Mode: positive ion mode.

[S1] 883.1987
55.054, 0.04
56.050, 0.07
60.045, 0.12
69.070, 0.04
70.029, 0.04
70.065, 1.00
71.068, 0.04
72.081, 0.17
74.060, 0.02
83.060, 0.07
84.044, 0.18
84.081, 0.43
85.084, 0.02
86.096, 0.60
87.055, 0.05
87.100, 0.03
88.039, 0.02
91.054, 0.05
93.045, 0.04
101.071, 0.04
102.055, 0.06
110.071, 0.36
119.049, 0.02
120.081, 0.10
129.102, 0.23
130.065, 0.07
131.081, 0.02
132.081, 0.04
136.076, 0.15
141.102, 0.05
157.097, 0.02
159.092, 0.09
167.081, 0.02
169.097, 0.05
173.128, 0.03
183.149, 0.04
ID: Small ions: 159.092 C10H11N2+, 136.076 C8H10NO+, 130.065 C9H8N+, 129.102 C6H13N2O+, 120.081 C8H10N+, 110.071 C5H8N3+, 102.055 C4H8NO2+, 87.055 C3H7N2O+, 86.096 C5H12N+, 84.081 C5H10N+, 84.044 C4H6NO+, 83.060 C4H7N2+, 72.081 C4H10N+, 70.065 C4H8N+, 60.045 C2H6NO+, 56.050 C3H6N+. Possible markers: 110.071 (histidine immonium), 86.096 (leucine or isoleucine immonium), 84.081 (lysine or pipecolate immonium). No confident formula. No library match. RT = 4.9 min

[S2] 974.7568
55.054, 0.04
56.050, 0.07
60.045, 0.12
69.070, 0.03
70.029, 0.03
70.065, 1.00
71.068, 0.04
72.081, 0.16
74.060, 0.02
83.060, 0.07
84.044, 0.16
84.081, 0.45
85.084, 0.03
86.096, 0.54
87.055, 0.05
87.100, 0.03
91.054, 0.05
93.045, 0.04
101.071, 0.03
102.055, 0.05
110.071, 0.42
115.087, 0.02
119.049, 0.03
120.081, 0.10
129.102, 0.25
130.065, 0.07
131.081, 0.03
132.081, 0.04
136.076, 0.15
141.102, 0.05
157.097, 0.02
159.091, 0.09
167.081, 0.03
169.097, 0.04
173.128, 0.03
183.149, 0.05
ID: Small ions: 159.091 C10H11N2+, 141.102 C7H13N2O+, 136.076 C8H10NO+, 130.065 C9H8N+, 129.102 C6H13N2O+, 120.081 C8H10N+, 110.071 C5H8N3+, 102.055 C4H8NO2+, 87.055 C3H7N2O+, 86.096 C5H12N+, 84.081 C5H10N+, 84.044 C4H6NO+, 83.060 C4H7N2+, 72.081 C4H10N+, 70.065 C4H8N+, 60.045 C2H6NO+, 56.050 C3H6N+. Possible markers: 136.076 (tyrosine immonium), 110.071 (histidine immonium), 86.096 (leucine or isoleucine immonium). No confident formula. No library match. RT = 4.9 min

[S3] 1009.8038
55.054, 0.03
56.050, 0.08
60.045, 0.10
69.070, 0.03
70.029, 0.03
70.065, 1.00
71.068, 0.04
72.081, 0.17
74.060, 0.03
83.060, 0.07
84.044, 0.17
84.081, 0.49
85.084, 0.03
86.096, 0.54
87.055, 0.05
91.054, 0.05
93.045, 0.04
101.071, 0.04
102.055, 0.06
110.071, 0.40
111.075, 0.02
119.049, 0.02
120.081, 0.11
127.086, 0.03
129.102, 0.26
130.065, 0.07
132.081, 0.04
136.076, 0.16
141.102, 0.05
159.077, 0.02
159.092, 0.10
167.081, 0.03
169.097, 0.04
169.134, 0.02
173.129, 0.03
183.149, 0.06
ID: Small ions: 159.092 C10H11N2+, 141.102 C7H13N2O+, 136.076 C8H10NO+, 130.065 C9H8N+, 129.102 C6H13N2O+, 120.081 C8H10N+, 110.071 C5H8N3+, 102.055 C4H8NO2+, 87.055 C3H7N2O+, 86.096 C5H12N+, 84.081 C5H10N+, 84.044 C4H6NO+, 83.060 C4H7N2+, 72.081 C4H10N+, 70.065 C4H8N+, 60.045 C2H6NO+, 56.050 C3H6N+. Possible markers: 136.076 (tyrosine immonium), 110.071 (histidine immonium), 86.096 (leucine or isoleucine immonium). No confident formula. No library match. RT = 4.9 min

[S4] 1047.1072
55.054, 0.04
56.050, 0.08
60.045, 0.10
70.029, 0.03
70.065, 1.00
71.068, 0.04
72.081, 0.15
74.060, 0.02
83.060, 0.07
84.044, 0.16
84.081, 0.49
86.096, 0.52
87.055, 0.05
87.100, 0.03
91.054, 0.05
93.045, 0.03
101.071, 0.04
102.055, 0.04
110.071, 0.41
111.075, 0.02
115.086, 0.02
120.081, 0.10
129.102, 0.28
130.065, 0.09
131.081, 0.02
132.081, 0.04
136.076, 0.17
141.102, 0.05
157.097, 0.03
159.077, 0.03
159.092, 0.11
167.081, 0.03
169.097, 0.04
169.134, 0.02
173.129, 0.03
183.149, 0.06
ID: Small ions: 159.092 C10H11N2+, 136.076 C8H10NO+, 130.065 C9H8N+, 129.102 C6H13N2O+, 120.081 C8H10N+, 110.071 C5H8N3+, 91.054 C7H7+, 87.055 C3H7N2O+, 86.096 C5H12N+, 84.081 C5H10N+, 84.044 C4H6NO+, 83.060 C4H7N2+, 72.081 C4H10N+, 70.065 C4H8N+, 60.045 C2H6NO+, 56.050 C3H6N+. Possible markers: 136.076 (tyrosine immonium), 110.071 (histidine immonium), 86.096 (leucine or isoleucine immonium). No confident formula. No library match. RT = 4.9 min

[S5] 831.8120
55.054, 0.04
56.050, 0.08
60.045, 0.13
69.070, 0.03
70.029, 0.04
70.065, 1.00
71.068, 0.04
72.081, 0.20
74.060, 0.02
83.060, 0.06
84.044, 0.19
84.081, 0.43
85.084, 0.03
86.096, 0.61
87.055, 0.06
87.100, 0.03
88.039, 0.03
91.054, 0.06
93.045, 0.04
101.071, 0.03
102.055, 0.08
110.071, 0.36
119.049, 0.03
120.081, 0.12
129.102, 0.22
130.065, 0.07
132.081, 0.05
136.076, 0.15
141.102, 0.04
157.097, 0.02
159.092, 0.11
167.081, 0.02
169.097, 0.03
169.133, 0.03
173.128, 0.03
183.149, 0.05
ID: Small ions: 159.092 C10H11N2+, 136.076 C8H10NO+, 130.065 C9H8N+, 129.102 C6H13N2O+, 120.081 C8H10N+, 110.071 C5H8N3+, 102.055 C4H8NO2+, 91.054 C7H7+, 87.055 C3H7N2O+, 86.096 C5H12N+, 84.081 C5H10N+, 84.044 C4H6NO+, 83.060 C4H7N2+, 72.081 C4H10N+, 70.065 C4H8N+, 60.045 C2H6NO+, 56.050 C3H6N+. Possible markers: 136.076 (tyrosine immonium), 110.071 (histidine immonium), 86.096 (leucine or isoleucine immonium). No confident formula. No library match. RT = 4.9 min

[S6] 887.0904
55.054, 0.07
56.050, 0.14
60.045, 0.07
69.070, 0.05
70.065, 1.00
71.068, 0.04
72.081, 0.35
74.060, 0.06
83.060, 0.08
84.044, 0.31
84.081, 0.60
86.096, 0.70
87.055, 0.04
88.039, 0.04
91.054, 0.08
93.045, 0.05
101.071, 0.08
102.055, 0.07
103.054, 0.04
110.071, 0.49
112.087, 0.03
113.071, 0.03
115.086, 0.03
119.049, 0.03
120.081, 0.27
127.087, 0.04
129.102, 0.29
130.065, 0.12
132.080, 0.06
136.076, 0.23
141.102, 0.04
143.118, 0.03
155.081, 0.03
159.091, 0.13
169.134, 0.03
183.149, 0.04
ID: Small ions: 159.091 C10H11N2+, 136.076 C8H10NO+, 132.080 C9H10N+, 130.065 C9H8N+, 129.102 C6H13N2O+, 120.081 C8H10N+, 110.071 C5H8N3+, 102.055 C4H8NO2+, 101.071 C4H9N2O+, 91.054 C7H7+, 86.096 C5H12N+, 84.081 C5H10N+, 84.044 C4H6NO+, 83.060 C4H7N2+, 74.060 C3H8NO+, 72.081 C4H10N+, 70.065 C4H8N+, 69.070 C5H9+, 60.045 C2H6NO+, 56.050 C3H6N+, 55.054 C4H7+. Possible markers: 136.076 (tyrosine immonium), 120.081 (phenylalanine immonium), 110.071 (histidine immonium). No confident formula. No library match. RT = 4.9 min

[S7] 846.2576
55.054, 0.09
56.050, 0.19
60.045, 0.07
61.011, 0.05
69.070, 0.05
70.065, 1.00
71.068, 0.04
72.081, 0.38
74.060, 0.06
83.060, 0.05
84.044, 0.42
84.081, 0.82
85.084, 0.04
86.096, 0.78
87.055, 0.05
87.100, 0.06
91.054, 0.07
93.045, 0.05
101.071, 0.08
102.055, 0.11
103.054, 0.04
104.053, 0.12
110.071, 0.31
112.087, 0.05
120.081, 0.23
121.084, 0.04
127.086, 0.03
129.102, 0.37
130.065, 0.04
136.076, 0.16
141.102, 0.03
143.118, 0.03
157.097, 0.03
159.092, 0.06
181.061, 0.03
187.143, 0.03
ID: Small ions: 159.092 C10H11N2+, 136.076 C8H10NO+, 129.102 C6H13N2O+, 120.081 C8H10N+, 110.071 C5H8N3+, 102.055 C4H8NO2+, 101.071 C4H9N2O+, 91.054 C7H7+, 87.055 C3H7N2O+, 86.096 C5H12N+, 84.081 C5H10N+, 84.044 C4H6NO+, 83.060 C4H7N2+, 74.060 C3H8NO+, 72.081 C4H10N+, 70.065 C4H8N+, 69.070 C5H9+, 60.045 C2H6NO+, 56.050 C3H6N+, 55.054 C4H7+. Possible markers: 136.076 (tyrosine immonium), 120.081 (phenylalanine immonium), 110.071 (histidine immonium). No confident formula. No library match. RT = 5.0 min

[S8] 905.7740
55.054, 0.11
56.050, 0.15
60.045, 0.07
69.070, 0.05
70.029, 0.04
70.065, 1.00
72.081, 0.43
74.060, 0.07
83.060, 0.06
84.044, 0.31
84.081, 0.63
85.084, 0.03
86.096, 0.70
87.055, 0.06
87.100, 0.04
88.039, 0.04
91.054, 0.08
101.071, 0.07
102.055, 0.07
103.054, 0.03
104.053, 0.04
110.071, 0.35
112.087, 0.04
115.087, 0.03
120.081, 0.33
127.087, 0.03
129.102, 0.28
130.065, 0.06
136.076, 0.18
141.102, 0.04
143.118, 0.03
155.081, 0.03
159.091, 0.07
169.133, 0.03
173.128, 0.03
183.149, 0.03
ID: Small ions: 159.091 C10H11N2+, 136.076 C8H10NO+, 130.065 C9H8N+, 129.102 C6H13N2O+, 120.081 C8H10N+, 110.071 C5H8N3+, 102.055 C4H8NO2+, 101.071 C4H9N2O+, 91.054 C7H7+, 87.055 C3H7N2O+, 86.096 C5H12N+, 84.081 C5H10N+, 84.044 C4H6NO+, 83.060 C4H7N2+, 74.060 C3H8NO+, 72.081 C4H10N+, 70.065 C4H8N+, 69.070 C5H9+, 60.045 C2H6NO+, 56.050 C3H6N+, 55.054 C4H7+. Possible markers: 136.076 (tyrosine immonium), 120.081 (phenylalanine immonium), 110.071 (histidine immonium). No confident formula. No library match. RT = 5.0 min

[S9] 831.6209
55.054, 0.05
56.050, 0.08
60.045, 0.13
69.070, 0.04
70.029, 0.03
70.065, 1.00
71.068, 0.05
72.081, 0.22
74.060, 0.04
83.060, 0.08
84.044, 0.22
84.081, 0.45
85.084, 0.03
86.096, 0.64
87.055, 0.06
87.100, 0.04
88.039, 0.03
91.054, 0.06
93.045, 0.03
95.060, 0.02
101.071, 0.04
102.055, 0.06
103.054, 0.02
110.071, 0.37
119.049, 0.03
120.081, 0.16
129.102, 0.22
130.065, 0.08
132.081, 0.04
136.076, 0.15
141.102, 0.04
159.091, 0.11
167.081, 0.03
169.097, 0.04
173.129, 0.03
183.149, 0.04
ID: Small ions: 159.091 C10H11N2+, 136.076 C8H10NO+, 130.065 C9H8N+, 129.102 C6H13N2O+, 120.081 C8H10N+, 110.071 C5H8N3+, 102.055 C4H8NO2+, 91.054 C7H7+, 87.055 C3H7N2O+, 86.096 C5H12N+, 84.081 C5H10N+, 84.044 C4H6NO+, 83.060 C4H7N2+, 72.081 C4H10N+, 70.065 C4H8N+, 60.045 C2H6NO+, 56.050 C3H6N+, 55.054 C4H7+. Possible markers: 120.081 (phenylalanine immonium), 110.071 (histidine immonium), 86.096 (leucine or isoleucine immonium). No confident formula. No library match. RT = 5.0 min

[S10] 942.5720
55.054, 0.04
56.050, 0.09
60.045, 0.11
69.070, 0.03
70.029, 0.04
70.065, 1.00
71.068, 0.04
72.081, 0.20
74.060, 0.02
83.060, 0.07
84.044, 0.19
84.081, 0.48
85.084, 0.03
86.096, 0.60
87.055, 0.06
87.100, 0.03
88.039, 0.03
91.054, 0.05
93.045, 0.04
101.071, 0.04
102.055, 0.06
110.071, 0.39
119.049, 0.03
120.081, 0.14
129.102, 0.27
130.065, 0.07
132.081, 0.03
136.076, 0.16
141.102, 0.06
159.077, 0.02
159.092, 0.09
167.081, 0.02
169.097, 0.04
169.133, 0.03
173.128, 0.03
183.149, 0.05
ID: Small ions: 159.092 C10H11N2+, 141.102 C7H13N2O+, 136.076 C8H10NO+, 130.065 C9H8N+, 129.102 C6H13N2O+, 120.081 C8H10N+, 110.071 C5H8N3+, 102.055 C4H8NO2+, 91.054 C7H7+, 87.055 C3H7N2O+, 86.096 C5H12N+, 84.081 C5H10N+, 84.044 C4H6NO+, 83.060 C4H7N2+, 72.081 C4H10N+, 70.065 C4H8N+, 60.045 C2H6NO+, 56.050 C3H6N+. Possible markers: 136.076 (tyrosine immonium), 110.071 (histidine immonium), 86.096 (leucine or isoleucine immonium). No confident formula. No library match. RT = 5.0 min

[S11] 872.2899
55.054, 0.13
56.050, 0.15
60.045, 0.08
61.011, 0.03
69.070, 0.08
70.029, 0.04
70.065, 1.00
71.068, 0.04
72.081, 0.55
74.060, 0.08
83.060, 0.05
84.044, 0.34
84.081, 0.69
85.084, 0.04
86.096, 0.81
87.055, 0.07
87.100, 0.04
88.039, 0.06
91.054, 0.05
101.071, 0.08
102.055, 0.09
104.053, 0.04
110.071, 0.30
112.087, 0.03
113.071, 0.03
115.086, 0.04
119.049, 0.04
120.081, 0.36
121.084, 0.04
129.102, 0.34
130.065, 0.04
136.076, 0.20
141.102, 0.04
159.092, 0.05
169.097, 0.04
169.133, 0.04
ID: Small ions: 159.092 C10H11N2+, 136.076 C8H10NO+, 129.102 C6H13N2O+, 120.081 C8H10N+, 110.071 C5H8N3+, 102.055 C4H8NO2+, 101.071 C4H9N2O+, 91.054 C7H7+, 88.039 C3H6NO2+, 87.055 C3H7N2O+, 86.096 C5H12N+, 84.081 C5H10N+, 84.044 C4H6NO+, 83.060 C4H7N2+, 74.060 C3H8NO+, 72.081 C4H10N+, 70.065 C4H8N+, 69.070 C5H9+, 60.045 C2H6NO+, 56.050 C3H6N+, 55.054 C4H7+. Possible markers: 136.076 (tyrosine immonium), 120.081 (phenylalanine immonium), 110.071 (histidine immonium). No confident formula. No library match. RT = 5.0 min

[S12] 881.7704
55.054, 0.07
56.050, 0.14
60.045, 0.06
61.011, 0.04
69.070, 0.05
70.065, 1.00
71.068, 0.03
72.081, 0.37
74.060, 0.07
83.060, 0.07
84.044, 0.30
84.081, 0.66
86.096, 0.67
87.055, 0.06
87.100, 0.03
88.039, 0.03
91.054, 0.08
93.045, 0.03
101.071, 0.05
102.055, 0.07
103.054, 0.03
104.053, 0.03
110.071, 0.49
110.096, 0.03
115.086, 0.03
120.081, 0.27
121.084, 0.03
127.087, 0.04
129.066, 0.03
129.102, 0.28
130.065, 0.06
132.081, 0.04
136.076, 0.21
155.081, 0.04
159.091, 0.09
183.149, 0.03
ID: Small ions: 159.091 C10H11N2+, 136.076 C8H10NO+, 130.065 C9H8N+, 129.102 C6H13N2O+, 120.081 C8H10N+, 110.071 C5H8N3+, 102.055 C4H8NO2+, 101.071 C4H9N2O+, 91.054 C7H7+, 87.055 C3H7N2O+, 86.096 C5H12N+, 84.081 C5H10N+, 84.044 C4H6NO+, 83.060 C4H7N2+, 74.060 C3H8NO+, 72.081 C4H10N+, 70.065 C4H8N+, 60.045 C2H6NO+, 56.050 C3H6N+, 55.054 C4H7+. Possible markers: 136.076 (tyrosine immonium), 120.081 (phenylalanine immonium), 110.071 (histidine immonium). No confident formula. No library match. RT = 5.0 min

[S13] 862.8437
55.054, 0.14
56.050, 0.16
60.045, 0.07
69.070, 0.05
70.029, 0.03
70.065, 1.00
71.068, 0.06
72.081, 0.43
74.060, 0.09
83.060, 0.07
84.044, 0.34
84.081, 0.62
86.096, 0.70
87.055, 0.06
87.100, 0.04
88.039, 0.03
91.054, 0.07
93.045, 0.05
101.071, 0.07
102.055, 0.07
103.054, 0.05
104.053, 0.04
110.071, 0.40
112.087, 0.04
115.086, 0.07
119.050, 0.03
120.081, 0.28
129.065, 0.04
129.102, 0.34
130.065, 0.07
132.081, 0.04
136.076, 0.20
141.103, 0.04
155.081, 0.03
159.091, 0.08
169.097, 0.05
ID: Small ions: 159.091 C10H11N2+, 136.076 C8H10NO+, 130.065 C9H8N+, 129.102 C6H13N2O+, 120.081 C8H10N+, 115.086 C5H11N2O+, 110.071 C5H8N3+, 102.055 C4H8NO2+, 101.071 C4H9N2O+, 93.045 C5H5N2+, 91.054 C7H7+, 87.055 C3H7N2O+, 86.096 C5H12N+, 84.081 C5H10N+, 84.044 C4H6NO+, 83.060 C4H7N2+, 74.060 C3H8NO+, 72.081 C4H10N+, 70.065 C4H8N+, 69.070 C5H9+, 60.045 C2H6NO+, 56.050 C3H6N+, 55.054 C4H7+. Possible markers: 136.076 (tyrosine immonium), 120.081 (phenylalanine immonium), 110.071 (histidine immonium). No confident formula. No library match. RT = 5.0 min

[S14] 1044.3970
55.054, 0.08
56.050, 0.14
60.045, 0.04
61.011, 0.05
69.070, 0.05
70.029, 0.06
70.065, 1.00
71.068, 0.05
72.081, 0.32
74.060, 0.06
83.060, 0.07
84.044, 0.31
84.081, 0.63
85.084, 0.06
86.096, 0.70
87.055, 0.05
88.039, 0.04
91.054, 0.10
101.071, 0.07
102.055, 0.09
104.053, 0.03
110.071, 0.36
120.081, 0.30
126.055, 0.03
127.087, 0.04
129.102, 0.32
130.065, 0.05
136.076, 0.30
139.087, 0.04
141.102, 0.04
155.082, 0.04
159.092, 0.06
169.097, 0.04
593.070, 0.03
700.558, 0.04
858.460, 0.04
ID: Small ions: 159.092 C10H11N2+, 136.076 C8H10NO+, 130.065 C9H8N+, 129.102 C6H13N2O+, 120.081 C8H10N+, 110.071 C5H8N3+, 102.055 C4H8NO2+, 101.071 C4H9N2O+, 91.054 C7H7+, 87.055 C3H7N2O+, 86.096 C5H12N+, 84.081 C5H10N+, 84.044 C4H6NO+, 83.060 C4H7N2+, 74.060 C3H8NO+, 72.081 C4H10N+, 70.065 C4H8N+, 70.029 C3H4NO+, 56.050 C3H6N+, 55.054 C4H7+. Possible markers: 136.076 (tyrosine immonium), 120.081 (phenylalanine immonium), 110.071 (histidine immonium). No confident formula. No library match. RT = 5.0 min

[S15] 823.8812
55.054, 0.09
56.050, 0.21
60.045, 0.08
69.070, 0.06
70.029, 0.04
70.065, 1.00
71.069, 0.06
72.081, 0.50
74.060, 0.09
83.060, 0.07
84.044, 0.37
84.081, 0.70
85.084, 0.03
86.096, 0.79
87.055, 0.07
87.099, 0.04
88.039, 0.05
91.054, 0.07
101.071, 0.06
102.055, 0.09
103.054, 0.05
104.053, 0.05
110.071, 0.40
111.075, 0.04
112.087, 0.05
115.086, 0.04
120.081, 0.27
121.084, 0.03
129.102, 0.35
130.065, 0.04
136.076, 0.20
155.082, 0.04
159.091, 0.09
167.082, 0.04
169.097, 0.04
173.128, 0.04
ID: Small ions: 159.091 C10H11N2+, 136.076 C8H10NO+, 129.102 C6H13N2O+, 120.081 C8H10N+, 110.071 C5H8N3+, 102.055 C4H8NO2+, 101.071 C4H9N2O+, 91.054 C7H7+, 87.055 C3H7N2O+, 86.096 C5H12N+, 84.081 C5H10N+, 84.044 C4H6NO+, 83.060 C4H7N2+, 74.060 C3H8NO+, 72.081 C4H10N+, 70.065 C4H8N+, 69.070 C5H9+, 60.045 C2H6NO+, 56.050 C3H6N+, 55.054 C4H7+. Possible markers: 136.076 (tyrosine immonium), 120.081 (phenylalanine immonium), 110.071 (histidine immonium). No confident formula. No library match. RT = 5.0 min

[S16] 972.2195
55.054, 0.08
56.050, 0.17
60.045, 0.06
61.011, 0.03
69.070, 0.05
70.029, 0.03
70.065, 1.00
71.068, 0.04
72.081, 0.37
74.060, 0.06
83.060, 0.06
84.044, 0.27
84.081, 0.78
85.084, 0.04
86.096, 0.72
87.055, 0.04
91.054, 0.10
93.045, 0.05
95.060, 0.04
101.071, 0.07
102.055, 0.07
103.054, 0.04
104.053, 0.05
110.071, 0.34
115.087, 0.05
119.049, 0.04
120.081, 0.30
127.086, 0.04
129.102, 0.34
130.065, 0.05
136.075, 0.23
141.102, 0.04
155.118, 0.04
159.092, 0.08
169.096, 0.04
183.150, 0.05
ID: Small ions: 159.092 C10H11N2+, 136.075 C8H10NO+, 129.102 C6H13N2O+, 120.081 C8H10N+, 110.071 C5H8N3+, 102.055 C4H8NO2+, 101.071 C4H9N2O+, 93.045 C5H5N2+, 91.054 C7H7+, 86.096 C5H12N+, 84.081 C5H10N+, 84.044 C4H6NO+, 83.060 C4H7N2+, 74.060 C3H8NO+, 72.081 C4H10N+, 70.065 C4H8N+, 69.070 C5H9+, 60.045 C2H6NO+, 56.050 C3H6N+, 55.054 C4H7+. Possible markers: 136.075 (tyrosine immonium), 120.081 (phenylalanine immonium), 110.071 (histidine immonium). No confident formula. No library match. RT = 5.0 min

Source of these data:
Organism: Mus musculus
Mass spectrometer: Q Exactive
Dataset: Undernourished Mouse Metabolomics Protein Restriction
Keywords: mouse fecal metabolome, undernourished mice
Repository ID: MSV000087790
